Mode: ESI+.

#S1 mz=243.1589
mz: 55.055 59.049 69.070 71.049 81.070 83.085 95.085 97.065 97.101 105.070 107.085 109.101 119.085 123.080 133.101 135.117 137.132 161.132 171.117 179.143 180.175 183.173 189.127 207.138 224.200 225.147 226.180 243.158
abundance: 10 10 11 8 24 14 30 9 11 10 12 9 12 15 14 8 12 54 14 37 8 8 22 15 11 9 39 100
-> A weak lead: FA 13:2;O2, C13H22O4, [M+H]+. RT 4.7 min.
Peaks: 243.158 precursor | 207.138 C13H19O2+ (loss of 2 H2O) | 189.127 C13H17O+ (loss of 3 H2O) | 179.143 C12H19O+ (loss of CH2O2 + H2O) | 171.117 C13H15+ (loss of H8O4) | 161.132 C12H17+ (loss of CH6O4) | 137.132 C10H17+ | 135.117 C10H15+ | 133.101 C10H13+ | 123.080 C8H11O+ | 119.085 C9H11+ | 109.101 C8H13+ | 107.085 C8H11+ | 105.070 C8H9+ | 97.101 C7H13+ | 97.065 C6H9O+ | 95.085 C7H11+ | 83.085 C6H11+ | 81.070 C6H9+ | 71.049 C4H7O+ | 69.070 C5H9+ | 59.049 C3H7O+ | 55.055 C4H7+

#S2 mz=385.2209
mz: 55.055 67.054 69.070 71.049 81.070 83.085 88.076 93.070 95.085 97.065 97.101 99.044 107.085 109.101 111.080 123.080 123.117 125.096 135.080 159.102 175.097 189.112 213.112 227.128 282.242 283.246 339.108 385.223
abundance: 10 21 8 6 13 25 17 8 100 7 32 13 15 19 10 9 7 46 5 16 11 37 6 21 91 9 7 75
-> Best ion formula, uncertain: C20H33O7+. Another ion of the same compound would help confirm this. RT 4.8 min.
Peaks: 385.223 precursor | 227.128 C12H19O4+ | 213.112 C11H17O4+ | 189.112 C9H17O4+ | 175.097 C8H15O4+ | 159.102 C8H15O3+ | 135.080 C9H11O+ | 125.096 C8H13O+ | 123.117 C9H15+ | 123.080 C8H11O+ | 111.080 C7H11O+ | 109.101 C8H13+ | 107.085 C8H11+ | 99.044 C5H7O2+ | 97.101 C7H13+ | 97.065 C6H9O+ | 95.085 C7H11+ | 93.070 C7H9+ | 83.085 C6H11+ | 81.070 C6H9+ | 71.049 C4H7O+ | 69.070 C5H9+ | 67.054 C5H7+ | 55.055 C4H7+

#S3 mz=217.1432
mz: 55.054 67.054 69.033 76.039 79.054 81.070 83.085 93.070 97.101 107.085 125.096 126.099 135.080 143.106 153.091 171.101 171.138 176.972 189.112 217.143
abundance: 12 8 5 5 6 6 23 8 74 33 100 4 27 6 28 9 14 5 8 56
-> Tentatively azelaic acid monoethyl ester, CCOC(=O)CCCCCCCC(=O)O (C11H20O4, [M+H]+). RT 4.8 min.
Candidates for C11H20O4 [M+H]+, with the chance of each: 0.54 azelaic acid monoethyl ester, CCOC(=O)CCCCCCCC(=O)O | 0.03 Undecanedioic acid, O=C(O)CCCCCCCCCC(=O)O | 0.43 none of these
Peaks: 217.143 precursor | 189.112 C9H17O4+ (loss of C2H4) | 171.138 C10H19O2+ (loss of CH2O2) | 171.101 C9H15O3+ (loss of C2H6O) | 153.091 C9H13O2+ (loss of C2H8O2) | 143.106 C8H15O2+ (loss of C3H6O2) | 135.080 C9H11O+ (loss of C2H10O3) | 125.096 C8H13O+ (loss of C3H8O3) | 107.085 C8H11+ | 97.101 C7H13+ | 93.070 C7H9+ | 83.085 C6H11+ | 81.070 C6H9+ | 79.054 C6H7+ | 69.033 C4H5O+ | 67.054 C5H7+ | 55.054 C4H7+

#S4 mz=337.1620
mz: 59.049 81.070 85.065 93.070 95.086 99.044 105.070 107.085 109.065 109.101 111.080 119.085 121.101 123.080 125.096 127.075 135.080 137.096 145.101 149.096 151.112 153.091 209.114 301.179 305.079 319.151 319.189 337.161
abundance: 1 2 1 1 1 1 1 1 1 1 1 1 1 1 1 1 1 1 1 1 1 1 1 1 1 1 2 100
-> C16H26NaO6+; most likely C16H26O6 as [M+Na]+. No structure assigned. RT 4.7 min.
Peaks: 337.161 precursor | 319.151 C16H24NaO5+ (loss of H2O) | 209.114 C10H18NaO3+ | 153.091 C9H13O2+ | 151.112 C10H15O+ | 149.096 C10H13O+ | 145.101 C11H13+ | 137.096 C9H13O+ | 135.080 C9H11O+ | 127.075 C7H11O2+ | 125.096 C8H13O+ | 123.080 C8H11O+ | 121.101 C9H13+ | 119.085 C9H11+ | 111.080 C7H11O+ | 109.101 C8H13+ | 109.065 C7H9O+ | 107.085 C8H11+ | 105.070 C8H9+ | 99.044 C5H7O2+ | 95.086 C7H11+ | 93.070 C7H9+ | 85.065 C5H9O+ | 81.070 C6H9+ | 59.049 C3H7O+

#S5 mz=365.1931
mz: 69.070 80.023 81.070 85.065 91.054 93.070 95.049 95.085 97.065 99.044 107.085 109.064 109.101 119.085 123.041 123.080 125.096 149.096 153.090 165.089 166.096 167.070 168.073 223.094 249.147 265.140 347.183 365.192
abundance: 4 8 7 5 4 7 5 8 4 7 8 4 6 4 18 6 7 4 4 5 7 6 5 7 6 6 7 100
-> Best ion formula, uncertain: C18H30NaO6+. A better scan would help confirm this. RT 4.7 min.
Peaks: 365.192 precursor | 347.183 C18H28NaO5+ (loss of H2O) | 265.140 C13H22NaO4+ | 249.147 C13H22NaO3+ | 223.094 C10H16NaO4+ | 167.070 C9H11O3+ | 153.090 C9H13O2+ | 149.096 C10H13O+ | 125.096 C8H13O+ | 123.080 C8H11O+ | 123.041 C5H8NaO2+ | 119.085 C9H11+ | 109.101 C8H13+ | 109.064 C7H9O+ | 107.085 C8H11+ | 99.044 C5H7O2+ | 97.065 C6H9O+ | 95.085 C7H11+ | 95.049 C6H7O+ | 93.070 C7H9+ | 91.054 C7H7+ | 85.065 C5H9O+ | 81.070 C6H9+ | 69.070 C5H9+

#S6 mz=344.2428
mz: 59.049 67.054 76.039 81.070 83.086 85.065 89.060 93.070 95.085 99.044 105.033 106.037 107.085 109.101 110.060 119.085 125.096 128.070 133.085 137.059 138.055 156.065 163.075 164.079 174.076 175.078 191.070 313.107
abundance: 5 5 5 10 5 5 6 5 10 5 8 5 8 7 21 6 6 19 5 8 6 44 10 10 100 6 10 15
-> C18H34NO5+; most likely C18H33NO5 as [M+H]+. No structure assigned. RT 4.8 min.
Peaks: 174.076 C7H12NO4+ | 163.075 C10H11O2+ | 156.065 C7H10NO3+ | 138.055 C7H8NO2+ | 137.059 C8H9O2+ | 128.070 C6H10NO2+ | 125.096 C8H13O+ | 119.085 C9H11+ | 110.060 C6H8NO+ | 109.101 C8H13+ | 107.085 C8H11+ | 105.033 C7H5O+ | 99.044 C5H7O2+ | 95.085 C7H11+ | 93.070 C7H9+ | 85.065 C5H9O+ | 83.086 C6H11+ | 81.070 C6H9+ | 76.039 C2H6NO2+ | 67.054 C5H7+ | 59.049 C3H7O+

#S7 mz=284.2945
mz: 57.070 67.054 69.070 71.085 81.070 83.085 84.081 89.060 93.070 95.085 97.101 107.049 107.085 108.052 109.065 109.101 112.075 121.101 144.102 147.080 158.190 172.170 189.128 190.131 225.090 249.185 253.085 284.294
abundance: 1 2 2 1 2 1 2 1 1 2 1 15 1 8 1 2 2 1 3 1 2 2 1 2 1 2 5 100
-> Best ion formula, uncertain: C18H38NO+. RT 4.8 min.

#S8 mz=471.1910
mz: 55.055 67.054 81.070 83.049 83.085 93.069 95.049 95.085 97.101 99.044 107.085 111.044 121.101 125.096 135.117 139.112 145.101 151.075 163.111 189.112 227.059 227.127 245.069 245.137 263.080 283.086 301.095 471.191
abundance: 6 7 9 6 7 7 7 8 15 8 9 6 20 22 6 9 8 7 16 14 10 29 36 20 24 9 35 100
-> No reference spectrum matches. Formula: undetermined. Low-mass fragments fit 163.111 C11H15O+, 151.075 C9H11O2+, 145.101 C11H13+, 139.112 C9H15O+, 135.117 C10H15+, 125.096 C8H13O+, 121.101 C9H13+, 111.044 C6H7O2+, 107.085 C8H11+, 99.044 C5H7O2+, 97.101 C7H13+, 95.085 C7H11+, 95.049 C6H7O+, 93.069 C7H9+, 83.085 C6H11+, 83.049 C5H7O+, 81.070 C6H9+, 67.054 C5H7+, 55.055 C4H7+. RT 4.8 min.

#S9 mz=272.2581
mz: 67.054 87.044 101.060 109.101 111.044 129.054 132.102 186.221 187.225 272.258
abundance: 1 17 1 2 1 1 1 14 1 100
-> [M]+ of C16H34NO2; probably 3-carboxypropyl-decyl-dimethylazanium, CCCCCCCCCC[N+](C)(C)CCCC(=O)O or a near isomer. RT 4.7 min.
Candidates for C16H34NO2 [M]+, with the chance of each: 0.76 3-carboxypropyl-decyl-dimethylazanium, CCCCCCCCCC[N+](C)(C)CCCC(=O)O | 0.24 none of these
Peaks: 272.258 precursor | 186.221 C12H28N+ (loss of C4H6O2) | 132.102 C6H14NO2+ | 109.101 C8H13+ | 101.060 C5H9O2+ | 87.044 C4H7O2+ | 67.054 C5H7+

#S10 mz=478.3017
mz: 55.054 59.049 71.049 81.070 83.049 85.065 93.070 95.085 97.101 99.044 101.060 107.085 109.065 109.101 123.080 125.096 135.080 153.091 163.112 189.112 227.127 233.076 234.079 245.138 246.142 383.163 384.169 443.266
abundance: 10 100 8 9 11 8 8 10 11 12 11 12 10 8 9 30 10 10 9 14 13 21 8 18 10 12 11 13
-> C23H44NO9+; most likely C23H40O9 as [M+NH4]+. No structure assigned. RT 4.8 min.
Peaks: 245.138 C12H21O5+ | 227.127 C12H19O4+ | 189.112 C9H17O4+ | 163.112 C11H15O+ | 153.091 C9H13O2+ | 135.080 C9H11O+ | 125.096 C8H13O+ | 123.080 C8H11O+ | 109.101 C8H13+ | 109.065 C7H9O+ | 107.085 C8H11+ | 101.060 C5H9O2+ | 99.044 C5H7O2+ | 97.101 C7H13+ | 95.085 C7H11+ | 93.070 C7H9+ | 85.065 C5H9O+ | 83.049 C5H7O+ | 81.070 C6H9+ | 71.049 C4H7O+ | 59.049 C3H7O+ | 55.054 C4H7+

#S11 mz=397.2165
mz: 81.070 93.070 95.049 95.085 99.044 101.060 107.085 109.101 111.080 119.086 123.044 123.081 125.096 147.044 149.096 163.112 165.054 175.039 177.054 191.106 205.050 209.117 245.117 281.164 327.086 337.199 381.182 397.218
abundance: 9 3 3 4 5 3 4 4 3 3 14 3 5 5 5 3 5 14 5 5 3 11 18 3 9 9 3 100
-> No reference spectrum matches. Ranked ion formulas (unconfirmed): C25H30FO3+ (score 0.13, explains 88%). Low-mass fragments fit 163.112 C11H15O+, 149.096 C10H13O+, 125.096 C8H13O+, 123.081 C8H11O+, 123.044 C7H7O2+, 119.086 C9H11+, 111.080 C7H11O+, 109.101 C8H13+, 107.085 C8H11+, 101.060 C5H9O2+, 99.044 C5H7O2+, 95.085 C7H11+, 95.049 C6H7O+, 93.070 C7H9+, 81.070 C6H9+. RT 4.7 min.

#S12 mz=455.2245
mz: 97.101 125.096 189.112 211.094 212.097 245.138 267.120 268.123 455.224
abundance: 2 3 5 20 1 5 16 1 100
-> Best ion formula, uncertain: C21H36NaO9+. RT 4.8 min.
Peaks: 455.224 precursor | 267.120 C12H20NaO5+ | 245.138 C12H21O5+ | 211.094 C9H16NaO4+ | 189.112 C9H17O4+ | 125.096 C8H13O+ | 97.101 C7H13+

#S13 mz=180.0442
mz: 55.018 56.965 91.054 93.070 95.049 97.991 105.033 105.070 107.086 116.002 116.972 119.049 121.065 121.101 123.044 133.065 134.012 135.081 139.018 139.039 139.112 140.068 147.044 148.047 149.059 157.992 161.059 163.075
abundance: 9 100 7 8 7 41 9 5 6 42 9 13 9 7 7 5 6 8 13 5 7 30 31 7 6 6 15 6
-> Reads as calcium adduct ion (CaC6H10N3O+). A better scan would help confirm this. RT 4.7 min.

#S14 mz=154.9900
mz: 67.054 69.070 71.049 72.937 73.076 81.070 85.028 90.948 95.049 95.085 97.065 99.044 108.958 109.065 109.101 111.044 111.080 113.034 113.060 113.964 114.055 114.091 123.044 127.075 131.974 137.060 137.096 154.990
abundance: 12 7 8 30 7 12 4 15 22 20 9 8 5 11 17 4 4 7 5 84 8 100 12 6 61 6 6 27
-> Reads as iron adduct ion (FeC4H7N2O+). A better scan would help confirm this. RT 4.7 min.

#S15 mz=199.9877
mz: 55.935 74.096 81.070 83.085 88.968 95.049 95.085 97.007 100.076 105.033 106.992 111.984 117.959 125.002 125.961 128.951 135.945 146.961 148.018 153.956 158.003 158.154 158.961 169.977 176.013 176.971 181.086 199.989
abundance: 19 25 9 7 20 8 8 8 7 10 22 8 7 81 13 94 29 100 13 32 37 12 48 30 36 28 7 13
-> Reads as iron adduct ion (FeC5H8N2O3+). RT 4.7 min.

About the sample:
Acquired on: Q Exactive
Study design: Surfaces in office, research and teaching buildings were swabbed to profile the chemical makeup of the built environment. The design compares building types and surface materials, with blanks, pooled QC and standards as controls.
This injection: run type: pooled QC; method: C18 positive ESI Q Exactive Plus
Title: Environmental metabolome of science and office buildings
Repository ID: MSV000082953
